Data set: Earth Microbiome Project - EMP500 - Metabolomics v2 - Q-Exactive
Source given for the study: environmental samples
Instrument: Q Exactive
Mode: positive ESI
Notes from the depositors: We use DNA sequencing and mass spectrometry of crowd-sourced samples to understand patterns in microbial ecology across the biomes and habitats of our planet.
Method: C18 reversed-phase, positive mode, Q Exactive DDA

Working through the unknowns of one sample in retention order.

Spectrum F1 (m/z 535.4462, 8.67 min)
{57.070, 7} (C4H9+)
{81.070, 4} (C6H9+)
{84.081, 42} (C5H10N+)
{128.070, 4} (C6H10NO2+)
{130.086, 10} (C6H12NO2+)
{173.092, 4} (C7H13N2O3+)
{252.268, 5} (C17H34N+)
{304.300, 43} (C21H38N+)
{306.315, 4} (C21H40N+)
{322.309, 6}
{336.287, 6}
{350.307, 5}
{363.337, 12} (C23H43N2O+)
{364.322, 31} (C23H42NO2+)
{367.331, 25} (C22H43N2O2+)
{409.343, 10} (C24H45N2O3+)
{493.436, 100} (C30H57N2O3+)
Annotation: Ion formula probably C32H59N2O4+. (p = 0.70)

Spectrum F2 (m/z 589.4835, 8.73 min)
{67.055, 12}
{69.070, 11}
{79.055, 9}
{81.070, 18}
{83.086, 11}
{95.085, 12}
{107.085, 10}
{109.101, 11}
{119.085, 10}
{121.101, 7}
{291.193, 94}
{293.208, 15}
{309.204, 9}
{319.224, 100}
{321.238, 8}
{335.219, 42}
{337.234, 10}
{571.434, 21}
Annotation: Small ions: 119.085 C9H11+, 109.101 C8H13+, 107.085 C8H11+, 95.085 C7H11+, 83.086 C6H11+, 81.070 C6H9+, 79.055 C6H7+, 69.070 C5H9+, 67.055 C5H7+. Formula: undetermined. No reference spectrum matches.

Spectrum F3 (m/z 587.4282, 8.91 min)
{57.070, 6} (C4H9+)
{67.055, 7} (C5H7+)
{69.070, 5} (C5H9+)
{79.054, 4} (C6H7+)
{81.070, 16} (C6H9+)
{83.085, 4} (C6H11+)
{93.070, 7} (C7H9+)
{95.086, 12} (C7H11+)
{107.085, 4} (C8H11+)
{109.101, 7} (C8H13+)
{121.101, 4}
{123.117, 5} (C9H15+)
{135.117, 6}
{183.138, 7} (C11H19O2+)
{291.193, 54} (C16H28NaO3+)
{319.225, 62} (C18H32NaO3+)
{333.203, 5} (C18H30NaO4+)
{587.428, 100} (C34H60NaO6+ precursor)
Annotation: Ion formula probably C34H60NaO6+. (p = 0.71)

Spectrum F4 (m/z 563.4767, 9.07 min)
{81.070, 6} (C6H9+)
{84.081, 71} (C5H10N+)
{127.087, 4} (C6H11N2O+)
{130.086, 21} (C6H12NO2+)
{173.092, 5} (C7H13N2O3+)
{252.269, 14} (C17H34N+)
{304.300, 68} (C21H38N+)
{306.316, 13} (C21H40N+)
{321.326, 4} (C21H41N2+)
{322.309, 9}
{350.305, 6} (C22H40NO2+)
{363.338, 20} (C23H43N2O+)
{364.321, 42} (C23H42NO2+)
{367.332, 33} (C22H43N2O2+)
{409.344, 14}
{521.467, 100} (C32H61N2O3+)
Annotation: Ion formula probably C34H63N2O4+. (p = 0.53)

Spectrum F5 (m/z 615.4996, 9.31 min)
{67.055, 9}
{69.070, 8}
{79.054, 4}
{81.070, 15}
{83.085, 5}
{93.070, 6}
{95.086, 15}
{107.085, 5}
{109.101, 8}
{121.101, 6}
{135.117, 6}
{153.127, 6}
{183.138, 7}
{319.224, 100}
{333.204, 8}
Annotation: Small ions: 153.127 C10H17O+, 109.101 C8H13+, 107.085 C8H11+, 95.086 C7H11+, 93.070 C7H9+, 83.085 C6H11+, 81.070 C6H9+, 69.070 C5H9+, 67.055 C5H7+. Formula: undetermined. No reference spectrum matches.

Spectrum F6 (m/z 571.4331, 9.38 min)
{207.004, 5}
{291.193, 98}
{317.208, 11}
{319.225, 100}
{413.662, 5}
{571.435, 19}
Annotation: Tentative formulas, best first: C34H60NaO5+ 0.09. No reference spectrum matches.

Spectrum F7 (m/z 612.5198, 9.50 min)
{57.070, 9} (C4H9+)
{69.070, 8} (C5H9+)
{71.086, 10} (C5H11+)
{81.070, 15} (C6H9+)
{83.086, 15} (C6H11+)
{95.085, 19} (C7H11+)
{97.101, 8} (C7H13+)
{107.085, 8} (C8H11+)
{109.101, 11} (C8H13+)
{121.101, 12}
{141.127, 19} (C9H17O+)
{149.133, 9} (C11H17+)
{153.127, 10} (C10H17O+)
{183.138, 100} (C11H19O2+)
{251.238, 25} (C17H31O+)
{261.221, 13} (C18H29O+)
{279.232, 71} (C18H31O2+)
{297.242, 16} (C18H33O3+)
Annotation: Ion formula probably C36H70NO6+. The call may need more than this one scan. (p = 0.75)

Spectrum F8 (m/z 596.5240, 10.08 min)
{57.070, 8} (C4H9+)
{67.055, 5} (C5H7+)
{69.070, 5} (C5H9+)
{71.086, 7} (C5H11+)
{81.070, 9} (C6H9+)
{95.085, 10} (C7H11+)
{109.101, 6} (C8H13+)
{121.102, 6}
{135.117, 5}
{141.127, 13} (C9H17O+)
{153.127, 7} (C10H17O+)
{169.159, 7} (C11H21O+)
{183.138, 100} (C11H19O2+)
{233.226, 6} (C17H29+)
{251.237, 17} (C17H31O+)
{261.221, 8} (C18H29O+)
{279.232, 64} (C18H31O2+)
{297.243, 19} (C18H33O3+)
Annotation: Ion C36H70NO5+, likely [M+NH4]+ of C36H66O5; structure open. (p = 0.80)
